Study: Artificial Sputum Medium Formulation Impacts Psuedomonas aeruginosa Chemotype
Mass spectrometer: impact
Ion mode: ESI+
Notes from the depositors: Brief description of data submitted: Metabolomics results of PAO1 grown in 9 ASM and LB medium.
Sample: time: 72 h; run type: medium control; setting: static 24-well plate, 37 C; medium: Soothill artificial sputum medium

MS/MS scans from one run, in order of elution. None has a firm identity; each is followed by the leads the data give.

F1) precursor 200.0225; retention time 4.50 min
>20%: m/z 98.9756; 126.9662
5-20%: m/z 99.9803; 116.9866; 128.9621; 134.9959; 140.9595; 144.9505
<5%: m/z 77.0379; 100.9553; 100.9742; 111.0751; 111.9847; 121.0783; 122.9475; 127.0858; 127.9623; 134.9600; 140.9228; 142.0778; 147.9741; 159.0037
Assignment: Reads as inorganic or metal-containing ion.

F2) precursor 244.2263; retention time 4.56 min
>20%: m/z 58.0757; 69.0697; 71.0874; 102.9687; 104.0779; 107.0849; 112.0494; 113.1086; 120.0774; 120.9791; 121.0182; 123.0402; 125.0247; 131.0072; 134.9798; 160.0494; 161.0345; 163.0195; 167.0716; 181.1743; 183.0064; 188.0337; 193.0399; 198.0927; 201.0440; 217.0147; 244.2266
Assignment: Peaks explained: 107.0849 C8H11+, 69.0697 C5H9+. Tentative composition C14H30NO2+. Much of the strong signal is not assigned to this ion.

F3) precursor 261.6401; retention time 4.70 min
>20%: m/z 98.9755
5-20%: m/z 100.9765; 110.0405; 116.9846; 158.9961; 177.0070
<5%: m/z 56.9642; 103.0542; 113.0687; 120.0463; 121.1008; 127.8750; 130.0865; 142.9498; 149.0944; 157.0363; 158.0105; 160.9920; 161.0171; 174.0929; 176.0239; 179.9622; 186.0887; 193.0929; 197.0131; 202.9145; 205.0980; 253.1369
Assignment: Reads as inorganic or metal-containing ion.

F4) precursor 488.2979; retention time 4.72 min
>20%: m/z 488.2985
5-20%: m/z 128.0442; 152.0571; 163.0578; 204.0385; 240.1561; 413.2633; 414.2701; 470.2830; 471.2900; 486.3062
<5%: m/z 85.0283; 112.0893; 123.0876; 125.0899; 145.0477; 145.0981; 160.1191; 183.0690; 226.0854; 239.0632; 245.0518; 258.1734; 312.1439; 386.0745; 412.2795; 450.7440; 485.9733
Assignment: Tentative composition C26H43NNaO6+.

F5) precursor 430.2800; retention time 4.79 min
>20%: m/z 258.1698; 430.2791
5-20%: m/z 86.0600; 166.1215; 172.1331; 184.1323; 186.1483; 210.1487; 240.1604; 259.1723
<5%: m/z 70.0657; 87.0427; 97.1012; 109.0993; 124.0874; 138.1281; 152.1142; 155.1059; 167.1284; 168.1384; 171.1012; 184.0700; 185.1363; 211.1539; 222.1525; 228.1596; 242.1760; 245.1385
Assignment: Tentative composition C23H36N5O3+. A better scan would help confirm this.

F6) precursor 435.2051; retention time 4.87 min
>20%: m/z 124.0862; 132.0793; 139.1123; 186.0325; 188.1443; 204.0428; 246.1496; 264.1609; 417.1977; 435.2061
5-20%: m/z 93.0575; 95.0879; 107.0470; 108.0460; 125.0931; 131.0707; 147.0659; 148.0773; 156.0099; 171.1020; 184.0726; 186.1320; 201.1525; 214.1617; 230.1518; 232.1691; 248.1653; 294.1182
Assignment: Fragments with one fitting formula: 171.1020 C9H15O3+, 139.1123 C9H15O+, 131.0707 C6H11O3+, 124.0862 C6H10N3+. Tentative formulas, best first: C21H31N4O4S+, score 0.19.

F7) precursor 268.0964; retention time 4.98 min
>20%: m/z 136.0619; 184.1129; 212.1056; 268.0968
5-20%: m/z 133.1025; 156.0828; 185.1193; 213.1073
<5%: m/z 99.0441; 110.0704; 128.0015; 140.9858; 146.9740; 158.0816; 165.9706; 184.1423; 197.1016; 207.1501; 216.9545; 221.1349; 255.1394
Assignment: [M+H-H2O]+ of C16H15NO4; best candidate, uncertain: Coumarin 343, O=C(O)c1cc2cc3c4c(c2oc1=O)CCCN4CCC3.

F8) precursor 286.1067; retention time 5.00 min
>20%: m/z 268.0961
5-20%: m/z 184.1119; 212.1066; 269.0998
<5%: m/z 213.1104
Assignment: Losses from the precursor: H2O to 268.0961, C2H2O3 to 212.1066. Assigned ions: 268.0961 C16H14NO3+, 212.1066 C14H14NO+. Likely Coumarin 343, O=C(O)c1cc2cc3c4c(c2oc1=O)CCCN4CCC3 (C16H15NO4, [M+H]+). Likely class: Coumarins and derivatives.
Ranked candidates for C16H15NO4 [M+H]+: Coumarin 343, O=C(O)c1cc2cc3c4c(c2oc1=O)CCCN4CCC3, p=0.82 | other, p=0.18

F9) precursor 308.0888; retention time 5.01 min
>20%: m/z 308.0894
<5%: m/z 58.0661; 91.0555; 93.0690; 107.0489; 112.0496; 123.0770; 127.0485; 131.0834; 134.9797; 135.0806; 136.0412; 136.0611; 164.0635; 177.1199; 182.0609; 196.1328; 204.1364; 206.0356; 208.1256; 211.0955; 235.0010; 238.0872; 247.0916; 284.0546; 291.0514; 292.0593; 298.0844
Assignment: Tentative composition C16H15NNaO4+. A better scan would help confirm this.

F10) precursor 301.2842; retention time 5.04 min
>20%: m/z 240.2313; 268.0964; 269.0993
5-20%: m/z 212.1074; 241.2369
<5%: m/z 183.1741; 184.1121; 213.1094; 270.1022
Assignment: Tentative composition C17H37N2O2+. Much of the strong signal is not assigned to this ion.

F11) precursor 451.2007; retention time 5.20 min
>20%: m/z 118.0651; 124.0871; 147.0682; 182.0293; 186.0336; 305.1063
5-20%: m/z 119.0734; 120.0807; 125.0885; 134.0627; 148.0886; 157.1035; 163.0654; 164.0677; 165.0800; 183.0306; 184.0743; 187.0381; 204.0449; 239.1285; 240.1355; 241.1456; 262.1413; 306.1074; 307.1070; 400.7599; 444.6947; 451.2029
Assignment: Fragments with one fitting formula: 120.0807 C8H10N+, 118.0651 C8H8N+. Tentative formulas, best first: C21H31N4O5S+, score 0.09.

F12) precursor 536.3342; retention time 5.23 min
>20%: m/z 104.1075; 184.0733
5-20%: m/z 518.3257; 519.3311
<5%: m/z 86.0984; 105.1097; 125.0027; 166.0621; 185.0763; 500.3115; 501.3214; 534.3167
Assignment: Losses from the precursor: H2O to 518.3257. Fragments: 518.3257 C26H49NO7P+, 104.1075 C5H14NO+. C26H51NO8P+; most likely C26H50NO8P as [M+H]+. No structure assigned. Likely class: Glycerophospholipids.

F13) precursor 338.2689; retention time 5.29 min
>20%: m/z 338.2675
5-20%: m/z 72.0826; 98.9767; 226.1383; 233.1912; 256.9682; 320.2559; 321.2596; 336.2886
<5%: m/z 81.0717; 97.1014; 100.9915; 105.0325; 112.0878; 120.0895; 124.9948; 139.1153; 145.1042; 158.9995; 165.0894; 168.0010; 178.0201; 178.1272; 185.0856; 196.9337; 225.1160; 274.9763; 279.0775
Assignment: Peaks explained: 233.1912 C16H25O+, 97.1014 C7H13+. Tentative composition C20H36NO3+.

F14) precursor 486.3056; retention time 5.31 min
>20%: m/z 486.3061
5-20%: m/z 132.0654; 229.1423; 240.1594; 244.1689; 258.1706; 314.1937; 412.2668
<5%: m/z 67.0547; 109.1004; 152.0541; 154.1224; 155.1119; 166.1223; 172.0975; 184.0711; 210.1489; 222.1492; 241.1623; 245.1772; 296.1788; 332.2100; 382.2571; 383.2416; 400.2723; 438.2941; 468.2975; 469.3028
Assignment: Losses from the precursor: H2O to 468.2975. Fragments with one fitting formula: 172.0975 C8H14NO3+, 132.0654 C5H10NO3+, 109.1004 C8H13+, 67.0547 C5H7+.

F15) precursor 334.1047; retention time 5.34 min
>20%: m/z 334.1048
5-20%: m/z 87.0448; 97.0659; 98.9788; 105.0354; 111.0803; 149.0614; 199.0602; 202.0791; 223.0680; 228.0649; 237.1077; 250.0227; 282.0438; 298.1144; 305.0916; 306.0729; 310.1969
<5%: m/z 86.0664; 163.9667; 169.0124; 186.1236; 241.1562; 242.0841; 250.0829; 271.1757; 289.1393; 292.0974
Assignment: Losses from the precursor: C2H4 to 306.0729. Tentative composition C18H17NNaO4+. Another ion of the same compound would help confirm this.
